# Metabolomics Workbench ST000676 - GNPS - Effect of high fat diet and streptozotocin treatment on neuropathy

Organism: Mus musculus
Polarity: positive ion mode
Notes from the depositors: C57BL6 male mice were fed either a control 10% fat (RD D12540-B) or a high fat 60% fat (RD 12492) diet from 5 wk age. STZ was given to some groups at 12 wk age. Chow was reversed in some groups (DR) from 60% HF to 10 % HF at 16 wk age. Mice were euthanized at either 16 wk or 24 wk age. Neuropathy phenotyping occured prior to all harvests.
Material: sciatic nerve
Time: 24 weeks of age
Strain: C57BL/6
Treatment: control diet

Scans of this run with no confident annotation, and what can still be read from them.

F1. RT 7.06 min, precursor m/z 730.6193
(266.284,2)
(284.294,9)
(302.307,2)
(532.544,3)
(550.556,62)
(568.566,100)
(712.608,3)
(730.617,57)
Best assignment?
Probably HexCer 36:0;O2, C42H83NO8, as [M+H]+.
Annotated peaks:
- 730.617: C42H84NO8+ (precursor)
- 568.566: C36H74NO3+
- 550.556: C36H72NO2+
- 284.294: C18H38NO+

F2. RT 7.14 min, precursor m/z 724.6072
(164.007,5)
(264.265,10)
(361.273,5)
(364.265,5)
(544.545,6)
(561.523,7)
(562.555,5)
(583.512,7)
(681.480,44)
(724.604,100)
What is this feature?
Ion formula C43H82NO7+; adduct and structure open. A better scan would help confirm this.

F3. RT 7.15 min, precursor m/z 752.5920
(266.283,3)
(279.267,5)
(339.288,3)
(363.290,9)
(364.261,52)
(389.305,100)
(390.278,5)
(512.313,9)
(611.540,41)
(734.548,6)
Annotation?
Formula candidates: C44H83NO6P+, score 0.37. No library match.

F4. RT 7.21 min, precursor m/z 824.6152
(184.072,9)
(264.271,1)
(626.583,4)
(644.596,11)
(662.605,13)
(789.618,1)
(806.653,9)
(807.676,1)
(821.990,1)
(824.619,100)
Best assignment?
Best ion formula, uncertain: C47H87NO8P+.
Annotated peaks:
- 824.619: C47H87NO8P+ (precursor)
- 644.596: C42H78NO3+
- 184.072: C5H15NO4P+

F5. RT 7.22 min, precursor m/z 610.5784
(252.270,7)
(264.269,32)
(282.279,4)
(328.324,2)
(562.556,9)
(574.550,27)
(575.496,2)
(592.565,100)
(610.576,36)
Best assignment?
A weak lead: Cer 38:1;O3, C38H75NO4, [M+H]+. A better scan would help confirm this.
Annotated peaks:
- 610.576: C38H76NO4+ (precursor)
- 592.565: C38H74NO3+ (H2O lost)
- 562.556: C37H72NO2+ (CH4O2 lost)
- 282.279: C18H36NO+
- 264.269: C18H34N+
- 252.270: C17H34N+

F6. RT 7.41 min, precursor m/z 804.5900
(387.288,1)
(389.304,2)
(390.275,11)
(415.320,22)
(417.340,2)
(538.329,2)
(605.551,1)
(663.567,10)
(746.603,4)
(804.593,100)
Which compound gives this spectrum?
A weak lead: PE O-42:7, C47H82NO7P, [M+H]+.
Annotated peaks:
- 804.593: C47H83NO7P+ (precursor)
- 605.551: C39H73O4+
- 538.329: C29H49NO6P+
- 415.320: C27H43O3+
- 390.275: C20H41NO4P+
- 389.304: C25H41O3+
- 387.288: C25H39O3+

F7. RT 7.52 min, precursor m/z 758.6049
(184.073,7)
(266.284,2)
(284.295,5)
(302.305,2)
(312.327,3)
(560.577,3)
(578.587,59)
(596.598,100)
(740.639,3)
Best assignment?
Best ion formula, uncertain: C43H85NO7P+. Another ion of the same compound would help confirm this.
Annotated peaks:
- 596.598: C38H78NO3+
- 578.587: C38H76NO2+
- 284.295: C18H38NO+
- 184.073: C5H15NO4P+

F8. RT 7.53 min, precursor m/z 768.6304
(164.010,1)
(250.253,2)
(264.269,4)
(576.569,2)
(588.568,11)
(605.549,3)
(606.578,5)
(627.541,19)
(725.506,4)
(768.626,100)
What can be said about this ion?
Mass differences fit C6H10O5 to 606.578, C6H12O6 to 588.568. No formula scored well. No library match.

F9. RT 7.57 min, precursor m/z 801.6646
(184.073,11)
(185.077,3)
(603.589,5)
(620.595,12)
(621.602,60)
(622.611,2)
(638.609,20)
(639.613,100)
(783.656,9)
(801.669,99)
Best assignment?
Mass differences fit C6H10O5 to 639.613, C6H12O6 to 621.602. No formula scored well. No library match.

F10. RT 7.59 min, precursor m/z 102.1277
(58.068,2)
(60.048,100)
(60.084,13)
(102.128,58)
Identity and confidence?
Best ion formula, uncertain: C6H16N+.

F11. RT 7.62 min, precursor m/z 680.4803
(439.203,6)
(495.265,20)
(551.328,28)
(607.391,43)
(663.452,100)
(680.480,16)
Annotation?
[M+NH4]+ of C42H63O4P; best candidate, uncertain: Tris(2,4-di-tert-butylphenyl)phosphate, CC(C)(C)c1ccc(OP(=O)(Oc2ccc(C(C)(C)C)cc2C(C)(C)C)Oc2ccc(C(C)(C)C)cc2C(C)(C)C)c(C(C)(C)C)c1.
Structure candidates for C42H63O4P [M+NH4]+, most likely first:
- Tris(2,4-di-tert-butylphenyl)phosphate, CC(C)(C)c1ccc(OP(=O)(Oc2ccc(C(C)(C)C)cc2C(C)(C)C)Oc2ccc(C(C)(C)C)cc2C(C)(C)C)c(C(C)(C)C)c1 (0.61)
- tris(3,5-ditert-butylphenyl) phosphate, CC(C)(C)c1cc(OP(=O)(Oc2cc(C(C)(C)C)cc(C(C)(C)C)c2)Oc2cc(C(C)(C)C)cc(C(C)(C)C)c2)cc(C(C)(C)C)c1 (0.04)
- none of these (0.35)
Annotated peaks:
- 680.480: C42H67NO4P+ (precursor)
- 663.452: C42H64O4P+ (NH3 lost)
- 607.391: C38H56O4P+ (C4H11N lost)
- 551.328: C34H48O4P+
- 495.265: C30H40O4P+
- 439.203: C26H32O4P+

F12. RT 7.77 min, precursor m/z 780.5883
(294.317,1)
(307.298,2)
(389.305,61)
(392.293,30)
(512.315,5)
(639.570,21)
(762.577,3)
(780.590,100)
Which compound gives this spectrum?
A weak lead: PE O-40:5, C45H82NO7P, [M+H]+.
Annotated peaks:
- 780.590: C45H83NO7P+ (precursor)
- 762.577: C45H81NO6P+ (H2O lost)
- 639.570: C43H75O3+
- 512.315: C27H47NO6P+
- 389.305: C25H41O3+

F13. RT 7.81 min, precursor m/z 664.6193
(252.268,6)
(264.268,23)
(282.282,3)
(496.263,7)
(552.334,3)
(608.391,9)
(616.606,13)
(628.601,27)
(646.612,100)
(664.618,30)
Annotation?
A weak lead: Cer 42:2;O3, C42H81NO4, [M+H]+.
Annotated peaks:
- 664.618: C42H82NO4+ (precursor)
- 646.612: C42H80NO3+ (H2O lost)
- 628.601: C42H78NO2+ (2 H2O lost)
- 616.606: C41H78NO2+ (CH4O2 lost)
- 264.268: C18H34N+
- 252.268: C17H34N+

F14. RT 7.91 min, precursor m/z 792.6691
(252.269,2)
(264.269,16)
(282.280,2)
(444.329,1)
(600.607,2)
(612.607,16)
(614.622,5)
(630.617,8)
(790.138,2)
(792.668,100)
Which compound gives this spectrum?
Best ion formula, uncertain: C48H90NO7+.
Annotated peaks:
- 792.668: C48H90NO7+ (precursor)
- 630.617: C42H80NO2+
- 614.622: C42H80NO+
- 612.607: C42H78NO+
- 600.607: C41H78NO+
- 444.329: C24H46NO6+
- 282.280: C18H36NO+
- 264.269: C18H34N+
- 252.269: C17H34N+

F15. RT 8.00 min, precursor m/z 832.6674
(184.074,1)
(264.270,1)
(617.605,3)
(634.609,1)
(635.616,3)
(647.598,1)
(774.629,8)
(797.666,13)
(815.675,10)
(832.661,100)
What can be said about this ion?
Best ion formula, uncertain: C48H91NNaO8+.

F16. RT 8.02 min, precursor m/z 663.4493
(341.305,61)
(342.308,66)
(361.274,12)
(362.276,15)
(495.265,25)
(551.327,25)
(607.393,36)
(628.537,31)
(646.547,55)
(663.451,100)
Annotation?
Best ion formula, uncertain: C42H64O4P+.

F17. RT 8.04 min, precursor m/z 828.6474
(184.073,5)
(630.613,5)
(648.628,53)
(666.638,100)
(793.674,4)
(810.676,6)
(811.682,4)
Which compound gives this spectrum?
Best ion formula, uncertain: C47H91NO8P+. A better scan would help confirm this.
Annotated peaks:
- 666.638: C42H84NO4+
- 648.628: C42H82NO3+
- 184.073: C5H15NO4P+

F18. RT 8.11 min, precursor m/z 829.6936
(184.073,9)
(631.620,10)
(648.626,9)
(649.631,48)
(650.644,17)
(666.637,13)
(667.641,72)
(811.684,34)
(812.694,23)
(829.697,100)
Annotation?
Probably HexCer 42:1;O3, C48H93NO9, as [M+H]+. What was isolated is the M+1 isotope of that ion.

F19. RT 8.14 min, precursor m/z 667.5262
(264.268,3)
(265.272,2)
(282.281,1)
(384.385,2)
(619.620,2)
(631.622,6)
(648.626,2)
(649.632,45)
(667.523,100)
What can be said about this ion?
Ion formula C41H72NaO5+; adduct and structure open. Another ion of the same compound would help confirm this.

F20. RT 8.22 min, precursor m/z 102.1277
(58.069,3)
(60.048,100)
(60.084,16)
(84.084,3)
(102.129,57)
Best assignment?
Best ion formula, uncertain: C6H16N+.

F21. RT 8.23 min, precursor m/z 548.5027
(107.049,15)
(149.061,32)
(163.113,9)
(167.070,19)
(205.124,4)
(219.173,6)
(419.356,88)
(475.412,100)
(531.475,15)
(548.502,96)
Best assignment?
[M+NH4]+ of C35H62O3; probably Irganox 1076, CCCCCCCCCCCCCCCCCCOC(=O)CCc1cc(C(C)(C)C)c(O)c(C(C)(C)C)c1 or a near isomer. Likely class: Fatty Acyls.
Structure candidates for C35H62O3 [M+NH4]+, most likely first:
- Irganox 1076, CCCCCCCCCCCCCCCCCCOC(=O)CCc1cc(C(C)(C)C)c(O)c(C(C)(C)C)c1 (0.77)
- octadecyl 3-(2,3-ditert-butyl-4-hydroxyphenyl)propanoate, CCCCCCCCCCCCCCCCCCOC(=O)CCc1ccc(O)c(C(C)(C)C)c1C(C)(C)C (0.03)
- none of these (0.20)
Annotated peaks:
- 548.502: C35H66NO3+ (precursor)
- 531.475: C35H63O3+ (NH3 lost)
- 475.412: C31H55O3+ (C4H11N lost)
- 419.356: C27H47O3+
- 219.173: C15H23O+
- 205.124: C13H17O2+
- 167.070: C9H11O3+
- 163.113: C11H15O+
- 107.049: C7H7O+

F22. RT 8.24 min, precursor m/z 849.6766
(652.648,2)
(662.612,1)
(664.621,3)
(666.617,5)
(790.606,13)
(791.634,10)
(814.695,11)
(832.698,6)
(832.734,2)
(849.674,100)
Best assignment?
Probably SM 43:2;O2, C48H95N2O6P, as [M+Na]+. A better scan would help confirm this.
Annotated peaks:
- 849.674: C48H95N2NaO6P+ (precursor)
- 790.606: C45H86NNaO6P+ (C3H9N lost)

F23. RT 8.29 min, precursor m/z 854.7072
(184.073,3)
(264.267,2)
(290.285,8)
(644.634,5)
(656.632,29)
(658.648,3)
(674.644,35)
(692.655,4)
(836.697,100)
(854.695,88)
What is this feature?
A weak lead: HexCer 44:2;O3, C50H95NO9, [M+H]+.
Annotated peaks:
- 836.697: C50H94NO8+ (H2O lost)
- 692.655: C44H86NO4+
- 674.644: C44H84NO3+
- 656.632: C44H82NO2+
- 644.634: C43H82NO2+
- 290.285: C20H36N+

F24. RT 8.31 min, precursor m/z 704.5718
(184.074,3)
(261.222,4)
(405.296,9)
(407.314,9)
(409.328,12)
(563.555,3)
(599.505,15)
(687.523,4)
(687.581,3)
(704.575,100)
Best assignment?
Mass differences fit C2H8NO4P to 563.555. No formula scored well. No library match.

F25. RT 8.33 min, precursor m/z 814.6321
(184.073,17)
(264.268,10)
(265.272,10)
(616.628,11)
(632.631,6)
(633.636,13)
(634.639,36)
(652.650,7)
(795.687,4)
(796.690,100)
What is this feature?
Best ion formula, uncertain: C46H89NO8P+.

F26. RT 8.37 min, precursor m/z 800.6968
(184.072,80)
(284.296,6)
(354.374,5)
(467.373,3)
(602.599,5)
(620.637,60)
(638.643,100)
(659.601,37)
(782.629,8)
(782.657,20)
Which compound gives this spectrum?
Mass differences fit C6H10O5 to 638.643, C6H12O6 to 620.637. No formula scored well. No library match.

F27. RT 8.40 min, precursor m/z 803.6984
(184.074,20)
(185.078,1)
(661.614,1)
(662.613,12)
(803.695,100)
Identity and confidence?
Probably SM 41:0;O2, C46H95N2O6P, as [M+H]+. A better scan would help confirm this.
Annotated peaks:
- 803.695: C46H96N2O6P+ (precursor)
- 184.074: C5H15NO4P+

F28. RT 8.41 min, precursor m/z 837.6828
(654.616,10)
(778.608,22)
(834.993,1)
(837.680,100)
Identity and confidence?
Probably SM 42:1;O2, C47H95N2O6P, as [M+Na]+.
Annotated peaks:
- 837.680: C47H95N2NaO6P+ (precursor)
- 778.608: C44H86NNaO6P+ (C3H9N lost)

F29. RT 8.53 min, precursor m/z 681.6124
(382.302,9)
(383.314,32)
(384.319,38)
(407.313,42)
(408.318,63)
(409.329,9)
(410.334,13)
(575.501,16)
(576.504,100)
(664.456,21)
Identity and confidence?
Ion formula C41H81N2O5+; adduct and structure open. Another ion of the same compound would help confirm this.

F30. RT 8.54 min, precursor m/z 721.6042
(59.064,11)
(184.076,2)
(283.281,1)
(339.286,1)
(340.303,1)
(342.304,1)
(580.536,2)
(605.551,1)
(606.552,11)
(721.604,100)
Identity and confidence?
Best ion formula, uncertain: C43H81N2O6+. Another ion of the same compound would help confirm this.

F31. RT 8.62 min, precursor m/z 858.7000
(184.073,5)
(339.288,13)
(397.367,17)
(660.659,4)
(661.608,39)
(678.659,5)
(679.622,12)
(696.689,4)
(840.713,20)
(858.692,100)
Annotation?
Best ion formula, uncertain: C49H97NO8P+. A better scan would help confirm this.
Annotated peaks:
- 858.692: C49H97NO8P+ (precursor)
- 696.689: C44H90NO4+
- 679.622: C43H83O5+
- 678.659: C47H84NO+
- 397.367: C25H49O3+
- 339.288: C21H39O3+
- 184.073: C5H15NO4P+

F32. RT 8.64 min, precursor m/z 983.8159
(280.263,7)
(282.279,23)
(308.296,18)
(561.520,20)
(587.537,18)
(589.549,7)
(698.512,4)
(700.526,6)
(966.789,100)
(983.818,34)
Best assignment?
Best ion formula, uncertain: C57H112N2O8P+. Another ion of the same compound would help confirm this.
Annotated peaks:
- 983.818: C57H112N2O8P+ (precursor)
- 966.789: C57H109NO8P+ (NH3 lost)
- 700.526: C39H75NO7P+
- 308.296: C20H38NO+
- 282.279: C18H36NO+
- 280.263: C18H34NO+

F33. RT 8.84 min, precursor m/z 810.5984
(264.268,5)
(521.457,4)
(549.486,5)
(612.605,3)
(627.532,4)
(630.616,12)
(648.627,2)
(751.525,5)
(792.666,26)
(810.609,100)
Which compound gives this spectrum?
Best ion formula, uncertain: C44H86NNaO8P+. Likely class: Glycerophospholipids.
Annotated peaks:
- 751.525: C41H77NaO8P+ (C3H9N lost)

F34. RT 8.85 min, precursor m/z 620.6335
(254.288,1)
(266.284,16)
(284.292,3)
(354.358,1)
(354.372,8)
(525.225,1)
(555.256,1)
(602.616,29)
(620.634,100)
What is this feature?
Ion formula C41H82NO2+; adduct and structure open. A better scan would help confirm this.
